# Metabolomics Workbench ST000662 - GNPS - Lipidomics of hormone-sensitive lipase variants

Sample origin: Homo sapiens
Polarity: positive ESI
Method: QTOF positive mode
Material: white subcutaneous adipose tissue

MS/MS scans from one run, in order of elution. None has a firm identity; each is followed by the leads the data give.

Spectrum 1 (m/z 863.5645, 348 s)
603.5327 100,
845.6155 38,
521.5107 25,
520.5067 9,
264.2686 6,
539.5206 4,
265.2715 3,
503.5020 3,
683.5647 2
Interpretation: Fragments: 603.5327 C39H71O4+, 539.5206 C38H67O+, 521.5107 C38H65+. A weak lead: PI 36:2, C45H83O13P, [M+H]+.

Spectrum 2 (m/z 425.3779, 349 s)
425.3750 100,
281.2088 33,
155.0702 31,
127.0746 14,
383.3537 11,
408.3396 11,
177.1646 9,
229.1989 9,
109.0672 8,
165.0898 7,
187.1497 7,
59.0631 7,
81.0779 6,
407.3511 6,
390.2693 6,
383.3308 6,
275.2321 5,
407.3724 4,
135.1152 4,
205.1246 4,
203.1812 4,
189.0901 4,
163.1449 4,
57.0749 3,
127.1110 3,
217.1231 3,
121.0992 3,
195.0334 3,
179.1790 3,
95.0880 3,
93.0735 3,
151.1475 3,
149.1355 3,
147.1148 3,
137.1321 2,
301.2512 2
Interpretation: Neutral losses: C3H6 to 383.3308. Low-mass fragments fit 137.1321 C10H17+.

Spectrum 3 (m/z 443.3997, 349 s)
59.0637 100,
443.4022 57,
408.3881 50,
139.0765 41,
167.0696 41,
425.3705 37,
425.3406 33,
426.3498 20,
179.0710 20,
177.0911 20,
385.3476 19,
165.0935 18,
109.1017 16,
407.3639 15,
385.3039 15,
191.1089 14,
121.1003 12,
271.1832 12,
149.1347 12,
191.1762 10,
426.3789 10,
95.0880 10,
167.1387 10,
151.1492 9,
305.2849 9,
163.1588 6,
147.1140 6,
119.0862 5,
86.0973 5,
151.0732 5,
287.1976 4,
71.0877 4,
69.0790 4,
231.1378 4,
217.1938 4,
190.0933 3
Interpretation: Low-mass fragments fit 151.1492 C11H19+, 139.0765 C8H11O2+, 109.1017 C8H13+.

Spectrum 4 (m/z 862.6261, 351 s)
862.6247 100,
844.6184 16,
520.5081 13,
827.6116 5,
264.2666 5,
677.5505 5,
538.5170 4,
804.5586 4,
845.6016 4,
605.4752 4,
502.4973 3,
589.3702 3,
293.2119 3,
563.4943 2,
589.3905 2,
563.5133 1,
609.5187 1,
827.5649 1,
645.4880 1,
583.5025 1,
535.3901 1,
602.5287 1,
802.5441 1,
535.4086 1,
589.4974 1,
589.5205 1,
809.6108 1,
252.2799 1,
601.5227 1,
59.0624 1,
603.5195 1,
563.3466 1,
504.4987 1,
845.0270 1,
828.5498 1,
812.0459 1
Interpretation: Neutral losses: NH3 to 845.6016, H2O to 844.6184. Peaks explained: 844.6184 C46H86NO12+, 520.5081 C34H66NO2+. Likely formula C46H87NO13 ([M+H]+, ion C46H88NO13+). Likely class: Sphingolipids.

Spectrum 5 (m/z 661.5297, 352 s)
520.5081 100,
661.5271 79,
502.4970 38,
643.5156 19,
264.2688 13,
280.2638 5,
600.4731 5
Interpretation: Assigned ions: 643.5156 C36H72N2O5P+, 520.5081 C34H66NO2+, 502.4970 C34H64NO+, 264.2688 C18H34N+. Probably PE-Cer 34:1;O2, C36H73N2O6P, as [M+H]+.

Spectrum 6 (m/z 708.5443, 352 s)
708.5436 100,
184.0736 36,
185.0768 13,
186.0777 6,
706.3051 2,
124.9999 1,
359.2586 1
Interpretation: Probably PC 30:0, C38H76NO8P, as [M+H]+. The selected precursor is its M+2 isotope peak.

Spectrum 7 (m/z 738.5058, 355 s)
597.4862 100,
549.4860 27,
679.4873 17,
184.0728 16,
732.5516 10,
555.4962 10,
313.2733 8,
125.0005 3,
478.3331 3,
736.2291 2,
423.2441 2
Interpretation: Neutral losses: C2H8NO4P to 597.4862. Peaks explained: 549.4860 C35H65O4+, 313.2733 C19H37O3+, 184.0728 C5H15NO4P+. The ion is C41H73NO8P+.

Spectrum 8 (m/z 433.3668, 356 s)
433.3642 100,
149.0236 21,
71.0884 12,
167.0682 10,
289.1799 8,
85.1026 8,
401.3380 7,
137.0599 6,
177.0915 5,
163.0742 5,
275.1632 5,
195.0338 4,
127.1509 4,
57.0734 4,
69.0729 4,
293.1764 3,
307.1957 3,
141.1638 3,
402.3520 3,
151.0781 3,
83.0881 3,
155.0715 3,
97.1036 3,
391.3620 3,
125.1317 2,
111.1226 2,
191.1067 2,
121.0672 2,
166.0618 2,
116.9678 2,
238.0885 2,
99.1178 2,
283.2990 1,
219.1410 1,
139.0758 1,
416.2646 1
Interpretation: Low-mass fragments fit 155.0715 C8H11O3+, 141.1638 C10H21+, 99.1178 C7H15+.

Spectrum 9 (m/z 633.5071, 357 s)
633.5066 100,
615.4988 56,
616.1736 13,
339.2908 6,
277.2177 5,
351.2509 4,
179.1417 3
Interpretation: Neutral losses: H2O to 615.4988. Ranked ion formulas (unconfirmed): C37H70NaO6+ 0.35.

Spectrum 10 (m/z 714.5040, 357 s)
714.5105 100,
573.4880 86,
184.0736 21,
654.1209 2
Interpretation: Neutral losses: C2H8NO4P to 573.4880. Fragment formulas: 573.4880 C37H65O4+, 184.0736 C5H15NO4P+. Best ion formula, uncertain: C39H73NO8P+.

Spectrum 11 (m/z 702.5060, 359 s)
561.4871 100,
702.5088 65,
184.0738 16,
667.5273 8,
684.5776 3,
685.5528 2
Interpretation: Neutral losses: C2H8NO4P to 561.4871. The ion is C38H73NO8P+. Likely class: Glycerophospholipids. A better scan would help confirm this.

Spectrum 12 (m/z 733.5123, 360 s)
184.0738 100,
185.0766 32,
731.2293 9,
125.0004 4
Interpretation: Ranked ion formulas (unconfirmed): C38H74N2O9P+ 0.13.

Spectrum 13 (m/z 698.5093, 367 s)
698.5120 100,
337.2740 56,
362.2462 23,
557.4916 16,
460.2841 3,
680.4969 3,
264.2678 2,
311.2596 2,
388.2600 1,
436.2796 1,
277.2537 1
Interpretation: Neutral losses: C2H8NO4P to 557.4916. A weak lead: PE O-34:4, C39H72NO7P, [M+H]+.

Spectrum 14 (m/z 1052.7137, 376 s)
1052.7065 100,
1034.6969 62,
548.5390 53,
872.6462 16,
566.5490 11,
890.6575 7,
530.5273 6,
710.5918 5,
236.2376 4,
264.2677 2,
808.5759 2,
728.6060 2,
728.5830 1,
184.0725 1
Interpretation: Peaks explained: 1034.6969 C54H100NO17+, 890.6575 C48H92NO13+, 872.6462 C48H90NO12+, 710.5918 C42H80NO7+. Likely formula C54H101NO18 ([M+H]+, ion C54H102NO18+). Likely class: Sphingolipids.
Candidates for C54H101NO18 [M+H]+, with the chance of each: CCCCCCCCCCCCCC=CC(O)C(COC1OC(CO)C(OC2OC(CO)C(OC3OC(CO)C(O)C(O)C3O)C(O)C2O)C(O)C1O)NC(=O)CCCCCCCCCCCCCCCCC, p=0.09; iGb3Cer d18:1/18:0, CCCCCCCCCCCCCC=CC(O)C(COC1OC(CO)C(OC2OC(CO)C(O)C(OC3OC(CO)C(O)C(O)C3O)C2O)C(O)C1O)NC(=O)CCCCCCCCCCCCCCCCC, p=0.06; something else, p=0.85

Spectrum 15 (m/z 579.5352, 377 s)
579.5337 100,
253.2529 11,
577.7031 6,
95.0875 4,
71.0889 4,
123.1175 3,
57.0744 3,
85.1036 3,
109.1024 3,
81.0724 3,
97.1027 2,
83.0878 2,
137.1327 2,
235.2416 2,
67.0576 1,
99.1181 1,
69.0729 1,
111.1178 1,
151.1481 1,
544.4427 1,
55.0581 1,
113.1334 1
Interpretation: Low-mass fragments fit 137.1327 C10H17+, 123.1175 C9H15+, 111.1178 C8H15+.

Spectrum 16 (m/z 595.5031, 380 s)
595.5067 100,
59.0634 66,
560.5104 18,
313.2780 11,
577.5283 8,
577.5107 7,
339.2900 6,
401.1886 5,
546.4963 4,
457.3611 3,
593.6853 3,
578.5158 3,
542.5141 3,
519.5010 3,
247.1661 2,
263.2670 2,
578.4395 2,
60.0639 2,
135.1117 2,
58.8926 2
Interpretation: The ion is C35H67N2O5+. This ion alone may not settle the call.
